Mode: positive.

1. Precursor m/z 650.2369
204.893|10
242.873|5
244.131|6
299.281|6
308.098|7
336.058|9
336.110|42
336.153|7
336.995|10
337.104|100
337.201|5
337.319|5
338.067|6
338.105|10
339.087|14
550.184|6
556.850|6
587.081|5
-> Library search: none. Ranked ion formulas (unconfirmed): C24H41N3NaO16+, score 0.24. Retention time: 5.6 min.

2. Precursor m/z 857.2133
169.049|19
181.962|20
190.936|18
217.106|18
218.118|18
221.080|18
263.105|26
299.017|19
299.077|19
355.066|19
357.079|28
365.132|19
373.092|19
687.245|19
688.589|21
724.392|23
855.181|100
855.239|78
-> Best ion formula, uncertain: C42H40NaO18+. What was isolated is the M+2 isotope of that ion. (p = 0.55). Retention time: 9.5 min.

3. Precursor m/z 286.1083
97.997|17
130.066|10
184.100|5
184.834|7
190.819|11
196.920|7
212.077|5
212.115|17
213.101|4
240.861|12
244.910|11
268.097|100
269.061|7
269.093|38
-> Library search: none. Formula: undetermined. Mass differences fit H2O to 268.097. Low-mass fragments fit 130.066 C9H8N+. Retention time: 4.7 min.

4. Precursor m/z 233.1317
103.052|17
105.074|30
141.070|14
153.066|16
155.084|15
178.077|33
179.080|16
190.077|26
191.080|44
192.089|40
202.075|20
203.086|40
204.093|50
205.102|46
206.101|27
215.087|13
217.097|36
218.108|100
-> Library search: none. Ranked ion formulas (unconfirmed): C18H17+, score 0.82. If C18H17+: assigned ions: 205.102 C16H13+, 203.086 C16H11+, 141.070 C11H9+. Mass differences fit C2H4 to 205.102, C6H6 to 155.084. Retention time: 4.3 min.

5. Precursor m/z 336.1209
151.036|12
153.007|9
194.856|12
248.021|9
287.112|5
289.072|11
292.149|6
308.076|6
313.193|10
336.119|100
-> The ion is C18H19NNaO4+. Another ion of the same compound would help confirm this. Retention time: 5.7 min.

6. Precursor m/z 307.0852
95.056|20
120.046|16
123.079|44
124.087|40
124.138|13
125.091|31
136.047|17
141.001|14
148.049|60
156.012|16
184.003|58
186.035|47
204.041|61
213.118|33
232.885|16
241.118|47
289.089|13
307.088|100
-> Likely formula C13H14N4O3S ([M+H]+, ion C13H15N4O3S+). Class: Benzene and substituted derivatives. (p = 0.85). Retention time: 2.5 min.
Peak formulas, by exact mass: m/z 120.046 C7H6NO+; m/z 124.087 C6H10N3+; m/z 141.001 C6H5O2S+; m/z 156.012 C6H6NO2S+; m/z 204.041 C9H6N3O3+; m/z 307.088 C13H15N4O3S+ precursor
Chance of each structure for C13H14N4O3S [M+H]+: Cc1cc(C)nc(NS(=O)(=O)c2ccc(NC=O)cc2)n1: 15%; formylsulfamethin, Cc1cc(NS(=O)(=O)c2ccc(NC=O)cc2)nc(C)n1: 10%; C=Nc1ccc(S(=O)(=O)Nc2nc(C)cc(C)n2)cc1O (in silico): 8%; C=Nc1ccc(S(=O)(=O)Nc2nc(C)cc(C)n2)c(O)c1 (in silico): 3%; none of these: 64%

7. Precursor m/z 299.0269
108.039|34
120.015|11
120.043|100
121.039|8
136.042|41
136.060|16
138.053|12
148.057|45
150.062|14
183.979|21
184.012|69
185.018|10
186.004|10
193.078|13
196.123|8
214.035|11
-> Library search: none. Formula: undetermined. Retention time: 2.9 min.

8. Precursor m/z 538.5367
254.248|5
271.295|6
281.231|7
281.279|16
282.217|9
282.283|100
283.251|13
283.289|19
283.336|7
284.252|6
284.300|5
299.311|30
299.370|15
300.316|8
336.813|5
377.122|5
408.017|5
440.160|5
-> Best ion formula, uncertain: C34H69N2O2+. What was isolated is the M+1 isotope of that ion. Retention time: 10.4 min.

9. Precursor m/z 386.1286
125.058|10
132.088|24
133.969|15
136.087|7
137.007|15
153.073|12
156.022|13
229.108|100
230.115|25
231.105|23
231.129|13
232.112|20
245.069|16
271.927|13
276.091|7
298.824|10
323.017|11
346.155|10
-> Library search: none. Formula: undetermined. Retention time: 4.5 min.

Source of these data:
MS platform: maXis
This injection: run type: standard; method: C18 reversed phase, ESI positive, maXis Q-TOF; material: sulfamethazine, sulfamethizole, sulfachloropyridazine, sulfadimethoxine, amitriptyline, coumarin-314
Data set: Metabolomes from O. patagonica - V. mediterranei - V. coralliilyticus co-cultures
